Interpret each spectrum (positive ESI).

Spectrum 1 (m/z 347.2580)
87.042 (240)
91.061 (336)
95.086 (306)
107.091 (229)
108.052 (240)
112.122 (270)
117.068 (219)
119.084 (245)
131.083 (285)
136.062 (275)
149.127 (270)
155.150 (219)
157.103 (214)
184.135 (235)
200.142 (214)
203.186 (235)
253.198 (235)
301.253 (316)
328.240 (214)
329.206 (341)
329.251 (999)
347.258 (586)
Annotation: Ion formula probably C22H35O3+. Some main peaks are unassigned, so the spectrum may be mixed. Observed at 6.2 min.

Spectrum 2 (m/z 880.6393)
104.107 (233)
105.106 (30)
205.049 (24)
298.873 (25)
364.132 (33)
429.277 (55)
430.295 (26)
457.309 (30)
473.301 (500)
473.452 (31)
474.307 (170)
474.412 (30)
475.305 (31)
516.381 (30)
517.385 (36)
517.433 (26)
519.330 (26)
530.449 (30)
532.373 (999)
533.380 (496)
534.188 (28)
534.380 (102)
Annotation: Ion formula probably C50H91NO9P+. Observed at 6.7 min.

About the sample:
Organism: Porites lobata
Acquired on: maXis
Study design: Untargeted positive-mode LC-MS profiling of a marine tide pool community in Hawaii, sampling corals and surrounding sea water. Samples from Montipora capitata, Montipora flabellata and Porites lobata are compared with day and night water blanks.
Method: positive mode LC-MS, maXis
Data set: Waiopae Positive LCMS profile
Tags: marine
